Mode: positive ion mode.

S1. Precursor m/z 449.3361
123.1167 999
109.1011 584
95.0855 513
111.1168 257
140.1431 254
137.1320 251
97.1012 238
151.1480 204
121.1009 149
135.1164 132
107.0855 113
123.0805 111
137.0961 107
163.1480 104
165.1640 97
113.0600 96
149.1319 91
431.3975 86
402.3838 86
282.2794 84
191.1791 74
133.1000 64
By mass alone: 165.1640 C12H21+, 163.1480 C12H19+, 151.1480 C11H19+, 140.1431 C9H18N+, 123.1167 C9H15+, 111.1168 C8H15+, 109.1011 C8H13+, 107.0855 C8H11+, 97.1012 C7H13+, 95.0855 C7H11+. Tentative formulas, best first: C26H45N2O4+ (93% of fragment height). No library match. Retention 2115 s.

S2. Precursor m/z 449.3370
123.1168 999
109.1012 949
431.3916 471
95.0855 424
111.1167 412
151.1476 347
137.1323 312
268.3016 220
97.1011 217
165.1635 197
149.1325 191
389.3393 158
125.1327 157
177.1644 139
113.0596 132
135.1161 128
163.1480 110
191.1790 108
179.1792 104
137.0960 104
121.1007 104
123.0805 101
By mass alone: 163.1480 C12H19+, 149.1325 C11H17+, 137.1323 C10H17+, 125.1327 C9H17+, 123.1168 C9H15+, 111.1167 C8H15+, 109.1012 C8H13+, 97.1011 C7H13+, 95.0855 C7H11+. No formula scored well. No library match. Retention 2036 s.

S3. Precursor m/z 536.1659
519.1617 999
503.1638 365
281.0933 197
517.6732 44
Reads as siloxane background ion. A better scan would help confirm this. (p = 0.93). Retention 2083 s.

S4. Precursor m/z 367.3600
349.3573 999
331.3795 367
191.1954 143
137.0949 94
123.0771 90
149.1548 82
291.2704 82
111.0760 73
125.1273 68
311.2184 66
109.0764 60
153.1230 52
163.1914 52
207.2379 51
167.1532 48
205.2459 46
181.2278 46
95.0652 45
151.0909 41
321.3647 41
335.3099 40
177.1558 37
Ion formula probably C24H47O2+. A better scan would help confirm this. Some main peaks are unassigned, so the spectrum may be mixed. Retention 2132 s.

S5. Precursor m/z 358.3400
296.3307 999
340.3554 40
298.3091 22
Ion formula probably C20H44N3O2+. A better scan would help confirm this. Retention 2121 s.

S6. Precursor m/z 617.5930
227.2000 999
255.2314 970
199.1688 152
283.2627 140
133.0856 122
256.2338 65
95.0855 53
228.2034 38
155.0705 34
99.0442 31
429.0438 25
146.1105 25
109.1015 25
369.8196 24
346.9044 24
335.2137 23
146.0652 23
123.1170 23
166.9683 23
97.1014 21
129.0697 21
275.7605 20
By mass alone: 95.0855 C7H11+. Tentative formulas, best first: C40H77N2O2+ (66% of fragment height). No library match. Retention 2112 s.

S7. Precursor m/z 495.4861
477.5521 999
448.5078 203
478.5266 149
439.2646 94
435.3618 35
Ion formula C31H63N2O2+; adduct and structure open. A better scan would help confirm this. Some main peaks are unassigned, so the spectrum may be mixed. Retention 2123 s.

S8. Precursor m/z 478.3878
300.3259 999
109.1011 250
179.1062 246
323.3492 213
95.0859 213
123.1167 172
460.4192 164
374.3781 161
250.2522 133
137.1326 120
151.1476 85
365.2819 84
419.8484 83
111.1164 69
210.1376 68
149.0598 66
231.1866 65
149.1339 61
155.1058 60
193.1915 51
Ion formula probably C29H52NO4+. (p = 0.68). Retention 2034 s.
Peak assignments: 95.0859 C7H11+; 109.1011 C8H13+; 111.1164 C8H15+; 123.1167 C9H15+; 137.1326 C10H17+; 149.0598 C9H9O2+; 149.1339 C11H17+; 151.1476 C11H19+; 155.1058 C9H15O2+; 179.1062 C11H15O2+; 250.2522 C17H32N+; 300.3259 C19H42NO+; 365.2819 C26H37O+; 374.3781 C26H48N+

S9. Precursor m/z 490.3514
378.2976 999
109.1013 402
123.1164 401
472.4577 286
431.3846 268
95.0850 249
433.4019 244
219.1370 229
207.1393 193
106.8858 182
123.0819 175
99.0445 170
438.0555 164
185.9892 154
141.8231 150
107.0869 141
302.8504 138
Ion formula probably C29H48NO5+. A better scan would help confirm this. (p = 0.71). Retention 2028 s.
Peak assignments: 95.0850 C7H11+; 99.0445 C5H7O2+; 107.0869 C8H11+; 109.1013 C8H13+; 123.0819 C8H11O+; 123.1164 C9H15+; 207.1393 C13H19O2+; 219.1370 C14H19O2+; 378.2976 C23H40NO3+

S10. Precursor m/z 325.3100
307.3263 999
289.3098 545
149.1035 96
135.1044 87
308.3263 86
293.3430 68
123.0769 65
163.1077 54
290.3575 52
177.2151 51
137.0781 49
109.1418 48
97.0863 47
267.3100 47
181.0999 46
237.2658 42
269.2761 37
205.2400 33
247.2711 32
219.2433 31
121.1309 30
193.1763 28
Ion formula C21H41O2+; adduct and structure open. A better scan would help confirm this. Retention 2019 s.

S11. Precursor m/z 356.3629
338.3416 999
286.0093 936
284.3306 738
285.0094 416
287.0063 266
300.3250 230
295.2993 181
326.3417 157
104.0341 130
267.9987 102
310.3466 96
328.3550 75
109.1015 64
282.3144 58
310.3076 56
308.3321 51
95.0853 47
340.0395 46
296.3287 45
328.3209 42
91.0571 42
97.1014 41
By mass alone: 109.1015 C8H13+, 104.0341 C3H6NO3+. No formula scored well. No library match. Retention 2114 s.

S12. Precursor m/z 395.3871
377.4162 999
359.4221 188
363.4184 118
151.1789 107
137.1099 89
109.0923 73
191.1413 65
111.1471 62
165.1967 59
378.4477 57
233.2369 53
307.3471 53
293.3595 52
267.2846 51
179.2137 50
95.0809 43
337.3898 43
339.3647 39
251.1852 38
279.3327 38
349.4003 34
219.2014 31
Ion formula C26H51O2+; adduct and structure open. A better scan would help confirm this. Some main peaks are unassigned, so the spectrum may be mixed. Retention 2034 s.

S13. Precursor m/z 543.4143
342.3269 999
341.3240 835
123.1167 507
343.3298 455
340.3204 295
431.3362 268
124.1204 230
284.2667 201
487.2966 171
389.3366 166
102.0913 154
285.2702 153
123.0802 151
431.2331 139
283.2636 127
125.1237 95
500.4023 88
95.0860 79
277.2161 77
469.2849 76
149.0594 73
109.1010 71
By mass alone: 123.1167 C9H15+, 109.1010 C8H13+, 95.0860 C7H11+. No formula scored well. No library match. Retention 2017 s.

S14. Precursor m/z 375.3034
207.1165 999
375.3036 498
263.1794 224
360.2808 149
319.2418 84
Ion formula probably C28H39+. (p = 0.75). Retention 2129 s.
Peak assignments: 207.1165 C16H15+; 263.1794 C20H23+; 319.2418 C24H31+ (loss of C4H8); 375.3036 C28H39+ precursor

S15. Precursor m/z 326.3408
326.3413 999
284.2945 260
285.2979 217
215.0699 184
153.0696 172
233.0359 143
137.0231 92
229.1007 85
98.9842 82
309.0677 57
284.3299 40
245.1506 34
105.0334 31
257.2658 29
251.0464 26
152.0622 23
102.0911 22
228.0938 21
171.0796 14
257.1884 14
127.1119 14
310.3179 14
Neutral losses: C2H2O to 284.3299, C3H6 to 284.2945. No formula scored well. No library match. Retention 2100 s.

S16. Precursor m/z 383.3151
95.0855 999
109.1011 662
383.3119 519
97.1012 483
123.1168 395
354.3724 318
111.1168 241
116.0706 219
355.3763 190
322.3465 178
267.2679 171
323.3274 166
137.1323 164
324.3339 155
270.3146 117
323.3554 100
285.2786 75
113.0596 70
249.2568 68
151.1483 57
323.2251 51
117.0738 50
Ion formula probably C23H43O4+. (p = 0.56). Retention 2025 s.
Peak assignments: 95.0855 C7H11+; 97.1012 C7H13+; 109.1011 C8H13+; 111.1168 C8H15+; 113.0596 C6H9O2+; 123.1168 C9H15+; 137.1323 C10H17+; 151.1483 C11H19+; 249.2568 C18H33+; 267.2679 C18H35O+; 285.2786 C18H37O2+ (loss of C5H6O2); 383.3119 C23H43O4+ precursor

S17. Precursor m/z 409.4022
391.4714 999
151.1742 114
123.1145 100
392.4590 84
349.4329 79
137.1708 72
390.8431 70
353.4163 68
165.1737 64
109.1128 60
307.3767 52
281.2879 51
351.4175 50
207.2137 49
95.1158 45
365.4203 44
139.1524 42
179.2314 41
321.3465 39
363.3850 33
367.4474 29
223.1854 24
Ion formula C27H53O2+; adduct and structure open. A better scan would help confirm this. Some main peaks are unassigned, so the spectrum may be mixed. Retention 2124 s.

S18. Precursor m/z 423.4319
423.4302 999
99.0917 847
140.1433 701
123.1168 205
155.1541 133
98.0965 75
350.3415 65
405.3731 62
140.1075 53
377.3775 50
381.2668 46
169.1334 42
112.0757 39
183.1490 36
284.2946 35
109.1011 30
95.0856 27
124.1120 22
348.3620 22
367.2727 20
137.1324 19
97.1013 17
C27H55N2O+; most likely C27H54N2O as [M+H]+. No structure assigned. (p = 0.82). Retention 2081 s.
Candidates for C27H54N2O [M+H]+, with the chance of each: 46% N-(2,2,6,6-tetramethylpiperidin-4-yl)octadecanamide, CCCCCCCCCCCCCCCCCC(=O)NC1CC(C)(C)NC(C)(C)C1; 54% none of these
Peak assignments: 98.0965 C6H12N+; 99.0917 C5H11N2+; 112.0757 C6H10NO+; 123.1168 C9H15+; 140.1075 C8H14NO+; 140.1433 C9H18N+; 155.1541 C9H19N2+; 169.1334 C9H17N2O+; 183.1490 C10H19N2O+; 284.2946 C18H38NO+; 350.3415 C23H44NO+ (loss of C4H11N); 377.3775 C26H49O+ (loss of CH6N2); 423.4302 C27H55N2O+ precursor

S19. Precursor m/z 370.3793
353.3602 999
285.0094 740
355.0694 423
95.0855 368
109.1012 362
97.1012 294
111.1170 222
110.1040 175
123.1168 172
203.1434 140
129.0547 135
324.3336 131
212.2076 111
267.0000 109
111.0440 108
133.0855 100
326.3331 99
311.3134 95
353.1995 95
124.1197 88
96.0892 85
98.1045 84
By mass alone: 123.1168 C9H15+, 111.1170 C8H15+, 109.1012 C8H13+, 97.1012 C7H13+, 95.0855 C7H11+. No formula scored well. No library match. Retention 2116 s.

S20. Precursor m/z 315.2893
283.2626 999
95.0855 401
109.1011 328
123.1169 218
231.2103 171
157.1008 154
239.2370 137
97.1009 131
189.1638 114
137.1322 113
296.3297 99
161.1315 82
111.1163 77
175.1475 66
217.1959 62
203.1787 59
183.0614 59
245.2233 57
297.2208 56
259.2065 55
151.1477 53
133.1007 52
[M+H]+ of C19H38O3; a weak lead is 2-methoxyethyl hexadecanoate, CCCCCCCCCCCCCCCC(=O)OCCOC or something close to it. (p = 0.50). Retention 2049 s.
Candidates for C19H38O3 [M+H]+, with the chance of each: 22% 2-methoxyethyl hexadecanoate, CCCCCCCCCCCCCCCC(=O)OCCOC; 78% none of these
Peak assignments: 95.0855 C7H11+; 97.1009 C7H13+; 109.1011 C8H13+; 111.1163 C8H15+; 123.1169 C9H15+; 133.1007 C10H13+; 137.1322 C10H17+; 151.1477 C11H19+; 161.1315 C12H17+; 217.1959 C16H25+ (loss of C3H14O3); 231.2103 C17H27+ (loss of C2H12O3); 239.2370 C16H31O+ (loss of C3H8O2); 283.2626 C18H35O2+ (loss of CH4O)

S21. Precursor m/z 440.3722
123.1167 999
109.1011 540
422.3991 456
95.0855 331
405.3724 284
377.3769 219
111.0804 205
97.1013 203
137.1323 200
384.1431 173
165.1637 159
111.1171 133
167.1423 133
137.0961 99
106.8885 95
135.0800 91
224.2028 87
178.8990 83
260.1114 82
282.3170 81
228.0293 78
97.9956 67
Ion formula probably C26H50NO4+. (p = 0.77). Retention 2060 s.
Peak assignments: 95.0855 C7H11+; 97.1013 C7H13+; 109.1011 C8H13+; 111.0804 C7H11O+; 111.1171 C8H15+; 123.1167 C9H15+; 135.0800 C9H11O+; 137.0961 C9H13O+; 137.1323 C10H17+; 165.1637 C12H21+; 167.1423 C11H19O+; 224.2028 C14H26NO+; 282.3170 C19H40N+

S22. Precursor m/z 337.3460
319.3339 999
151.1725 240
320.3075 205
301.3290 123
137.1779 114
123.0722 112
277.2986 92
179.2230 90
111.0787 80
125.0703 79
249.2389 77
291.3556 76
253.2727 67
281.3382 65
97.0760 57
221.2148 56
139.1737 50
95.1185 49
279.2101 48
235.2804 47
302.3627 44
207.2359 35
C23H45O+; most likely C23H44O as [M+H]+. No structure assigned. A better scan would help confirm this. (p = 0.90). Retention 2068 s.
Candidates for C23H44O [M+H]+, with the chance of each: 7% tricos-14-en-6-one, CCCCCCCCC=CCCCCCCCC(=O)CCCCC; 4% tricos-14-en-2-one, CCCCCCCCC=CCCCCCCCCCCCC(C)=O; 89% none of these
Peak assignments: 319.3339 C23H43+ (loss of H2O)

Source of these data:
Organism: Homo sapiens
Instrument: LTQ Orbitrap Velos
Study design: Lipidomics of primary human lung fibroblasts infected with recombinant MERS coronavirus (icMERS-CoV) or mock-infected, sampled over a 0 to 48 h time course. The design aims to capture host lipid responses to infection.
Material: primary lung fibroblasts
Method: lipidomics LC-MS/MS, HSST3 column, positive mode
Treatment: icMERS-CoV infection
Time: 12 h
Study: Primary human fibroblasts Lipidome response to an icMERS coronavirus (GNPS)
